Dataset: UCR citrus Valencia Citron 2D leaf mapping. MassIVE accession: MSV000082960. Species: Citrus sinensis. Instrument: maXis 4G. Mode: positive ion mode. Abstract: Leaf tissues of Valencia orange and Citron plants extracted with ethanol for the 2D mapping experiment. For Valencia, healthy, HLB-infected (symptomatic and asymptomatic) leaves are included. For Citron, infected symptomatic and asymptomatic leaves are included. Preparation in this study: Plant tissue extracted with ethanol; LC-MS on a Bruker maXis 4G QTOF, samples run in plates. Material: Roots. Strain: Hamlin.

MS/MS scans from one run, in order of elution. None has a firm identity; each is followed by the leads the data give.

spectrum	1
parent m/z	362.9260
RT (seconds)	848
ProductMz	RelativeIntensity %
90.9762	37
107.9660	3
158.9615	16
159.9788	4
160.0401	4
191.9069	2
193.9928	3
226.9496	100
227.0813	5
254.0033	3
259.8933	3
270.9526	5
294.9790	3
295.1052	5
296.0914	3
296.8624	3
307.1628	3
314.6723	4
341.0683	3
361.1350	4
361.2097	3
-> Reads as inorganic or metal-containing ion.

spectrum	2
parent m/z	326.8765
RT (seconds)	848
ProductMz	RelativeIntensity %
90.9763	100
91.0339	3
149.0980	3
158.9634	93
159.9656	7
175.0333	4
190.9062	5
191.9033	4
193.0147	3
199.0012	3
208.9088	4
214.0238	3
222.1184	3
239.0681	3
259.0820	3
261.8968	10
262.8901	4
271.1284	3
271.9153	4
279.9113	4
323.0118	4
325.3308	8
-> Reads as inorganic or metal-containing ion.

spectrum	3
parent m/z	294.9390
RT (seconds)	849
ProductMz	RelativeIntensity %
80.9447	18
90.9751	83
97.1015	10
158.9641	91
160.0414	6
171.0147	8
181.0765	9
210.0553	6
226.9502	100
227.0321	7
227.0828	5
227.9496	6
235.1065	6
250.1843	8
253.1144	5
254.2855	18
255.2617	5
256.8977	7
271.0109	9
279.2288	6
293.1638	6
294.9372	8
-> Reads as salt cluster ion (C4O4F6Na3+).

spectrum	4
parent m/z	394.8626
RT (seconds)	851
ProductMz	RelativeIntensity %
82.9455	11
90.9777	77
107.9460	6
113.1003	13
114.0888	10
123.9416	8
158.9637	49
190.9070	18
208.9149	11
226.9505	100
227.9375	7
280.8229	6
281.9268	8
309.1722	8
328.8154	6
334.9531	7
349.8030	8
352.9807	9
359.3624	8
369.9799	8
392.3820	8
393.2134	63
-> Reads as inorganic or metal-containing ion.

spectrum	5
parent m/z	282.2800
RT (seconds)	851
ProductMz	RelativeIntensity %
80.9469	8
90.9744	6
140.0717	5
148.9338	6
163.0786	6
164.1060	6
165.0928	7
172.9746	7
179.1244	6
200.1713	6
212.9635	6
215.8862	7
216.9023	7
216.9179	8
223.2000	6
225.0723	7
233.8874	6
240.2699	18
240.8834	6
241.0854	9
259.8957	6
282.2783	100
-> Best ion formula, uncertain: C18H36NO+.

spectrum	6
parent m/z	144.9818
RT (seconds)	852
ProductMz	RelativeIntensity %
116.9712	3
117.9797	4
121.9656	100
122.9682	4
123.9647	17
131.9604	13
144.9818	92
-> Reads as inorganic or metal-containing ion.

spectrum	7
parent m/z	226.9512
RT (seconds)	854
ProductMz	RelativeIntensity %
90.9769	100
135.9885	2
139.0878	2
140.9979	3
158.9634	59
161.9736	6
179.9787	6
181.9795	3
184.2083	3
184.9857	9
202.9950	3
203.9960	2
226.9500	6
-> Reads as inorganic or metal-containing ion.

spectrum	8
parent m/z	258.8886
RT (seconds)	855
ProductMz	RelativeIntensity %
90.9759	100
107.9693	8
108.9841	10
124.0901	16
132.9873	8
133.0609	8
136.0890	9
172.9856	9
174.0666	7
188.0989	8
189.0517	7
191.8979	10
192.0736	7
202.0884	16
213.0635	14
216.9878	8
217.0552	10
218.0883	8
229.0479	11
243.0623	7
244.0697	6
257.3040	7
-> Reads as salt cluster ion (CH5O4Cl2Na3K+). This scan alone may not settle the call.

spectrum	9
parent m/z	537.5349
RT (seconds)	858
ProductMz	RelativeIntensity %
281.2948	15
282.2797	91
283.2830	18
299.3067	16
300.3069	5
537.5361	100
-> Tentatively N-[2-(hexadecanoylamino)ethyl]hexadecanamide, CCCCCCCCCCCCCCCC(=O)NCCNC(=O)CCCCCCCCCCCCCCC or a related isomer (C34H68N2O2, [M+H]+). Class: Fatty Acyls.
Chance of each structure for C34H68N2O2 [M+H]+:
- N-[2-(hexadecanoylamino)ethyl]hexadecanamide, CCCCCCCCCCCCCCCC(=O)NCCNC(=O)CCCCCCCCCCCCCCC 68%
- something else 32%
Peaks:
- 281.2948 C18H37N2+
- 282.2797 C18H36NO+
- 299.3067 C18H39N2O+
- 537.5361 C34H69N2O2+ precursor

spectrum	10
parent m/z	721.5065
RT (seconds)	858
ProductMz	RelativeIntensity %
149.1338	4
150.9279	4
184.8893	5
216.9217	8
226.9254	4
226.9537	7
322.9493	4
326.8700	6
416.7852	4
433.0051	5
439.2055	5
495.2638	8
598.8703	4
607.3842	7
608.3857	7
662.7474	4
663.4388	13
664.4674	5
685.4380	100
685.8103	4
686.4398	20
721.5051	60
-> Best ion formula, uncertain: C44H70N2O4P+. This ion alone may not settle the call. Much of the strong signal is not assigned to this ion.

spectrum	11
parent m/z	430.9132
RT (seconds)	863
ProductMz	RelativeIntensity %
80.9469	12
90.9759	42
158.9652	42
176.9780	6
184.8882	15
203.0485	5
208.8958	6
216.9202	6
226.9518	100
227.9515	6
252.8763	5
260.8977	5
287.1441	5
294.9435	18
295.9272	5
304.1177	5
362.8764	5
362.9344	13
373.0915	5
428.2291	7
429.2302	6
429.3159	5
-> Reads as inorganic or metal-containing ion.

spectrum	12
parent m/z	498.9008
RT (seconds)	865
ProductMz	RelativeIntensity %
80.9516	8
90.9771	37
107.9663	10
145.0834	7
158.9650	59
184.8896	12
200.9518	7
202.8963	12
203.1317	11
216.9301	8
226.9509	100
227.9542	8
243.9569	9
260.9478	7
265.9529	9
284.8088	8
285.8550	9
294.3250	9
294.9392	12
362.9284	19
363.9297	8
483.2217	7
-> Reads as inorganic or metal-containing ion. This scan alone may not settle the call.

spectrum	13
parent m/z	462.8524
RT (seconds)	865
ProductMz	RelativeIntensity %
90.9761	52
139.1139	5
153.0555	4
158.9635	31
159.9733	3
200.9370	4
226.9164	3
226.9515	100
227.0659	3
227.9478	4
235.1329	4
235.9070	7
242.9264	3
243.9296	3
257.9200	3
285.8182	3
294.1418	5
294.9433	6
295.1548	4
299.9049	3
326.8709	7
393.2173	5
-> Reads as inorganic or metal-containing ion.

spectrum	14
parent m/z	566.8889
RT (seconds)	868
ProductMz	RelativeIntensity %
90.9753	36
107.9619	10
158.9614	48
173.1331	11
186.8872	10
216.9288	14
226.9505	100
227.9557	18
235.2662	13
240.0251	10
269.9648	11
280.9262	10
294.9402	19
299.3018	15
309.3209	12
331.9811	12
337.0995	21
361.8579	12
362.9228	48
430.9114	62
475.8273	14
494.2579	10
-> Reads as inorganic or metal-containing ion. This scan alone may not settle the call.

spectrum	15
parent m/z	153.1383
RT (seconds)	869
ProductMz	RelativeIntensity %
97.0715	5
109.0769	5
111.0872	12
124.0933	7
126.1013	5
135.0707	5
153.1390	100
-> Best ion formula, uncertain: C9H17N2+.

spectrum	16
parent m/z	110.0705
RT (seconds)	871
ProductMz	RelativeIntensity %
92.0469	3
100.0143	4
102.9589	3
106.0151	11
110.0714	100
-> Ion formula C5H8N3+; adduct and structure open. This scan alone may not settle the call.

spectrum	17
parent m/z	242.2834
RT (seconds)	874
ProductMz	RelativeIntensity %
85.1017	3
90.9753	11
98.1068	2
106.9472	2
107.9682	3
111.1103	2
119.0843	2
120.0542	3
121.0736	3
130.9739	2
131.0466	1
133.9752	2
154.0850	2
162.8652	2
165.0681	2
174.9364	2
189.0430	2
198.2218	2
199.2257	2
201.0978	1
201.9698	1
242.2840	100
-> Ion formula C16H36N+; adduct and structure open. This scan alone may not settle the call.

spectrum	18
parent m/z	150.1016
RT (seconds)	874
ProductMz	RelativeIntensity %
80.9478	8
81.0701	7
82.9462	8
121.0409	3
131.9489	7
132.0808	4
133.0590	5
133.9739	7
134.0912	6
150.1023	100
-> Ion formula C8H12N3+; adduct and structure open. This scan alone may not settle the call.

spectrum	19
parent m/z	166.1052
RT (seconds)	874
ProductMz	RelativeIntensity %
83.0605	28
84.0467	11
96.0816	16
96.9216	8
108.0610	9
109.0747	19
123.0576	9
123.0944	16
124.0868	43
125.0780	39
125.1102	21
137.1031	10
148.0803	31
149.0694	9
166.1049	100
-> By mass alone: 83.0605 C4H7N2+.

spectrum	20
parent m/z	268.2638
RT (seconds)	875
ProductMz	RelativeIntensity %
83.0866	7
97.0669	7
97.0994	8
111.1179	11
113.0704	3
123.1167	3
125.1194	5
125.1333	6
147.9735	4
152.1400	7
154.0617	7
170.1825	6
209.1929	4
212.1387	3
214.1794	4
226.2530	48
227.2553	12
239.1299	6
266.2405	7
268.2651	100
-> C17H34NO+; most likely C17H33NO as [M+H]+. No structure assigned.
Peaks:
- 83.0866 C6H11+
- 111.1179 C8H15+
- 123.1167 C9H15+
- 125.1333 C9H17+
- 226.2530 C15H32N+ (loss of C2H2O)
- 268.2651 C17H34NO+ precursor

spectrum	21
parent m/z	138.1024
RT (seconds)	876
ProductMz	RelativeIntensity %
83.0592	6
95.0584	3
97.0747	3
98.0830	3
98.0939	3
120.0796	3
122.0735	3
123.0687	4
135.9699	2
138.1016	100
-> Best ion formula, uncertain: C7H12N3+.

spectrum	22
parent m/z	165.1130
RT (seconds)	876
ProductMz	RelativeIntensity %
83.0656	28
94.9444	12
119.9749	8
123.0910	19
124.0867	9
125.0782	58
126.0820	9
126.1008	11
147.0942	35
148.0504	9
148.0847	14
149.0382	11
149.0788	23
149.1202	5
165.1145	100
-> Ion formula C8H13N4+; adduct and structure open. This scan alone may not settle the call.
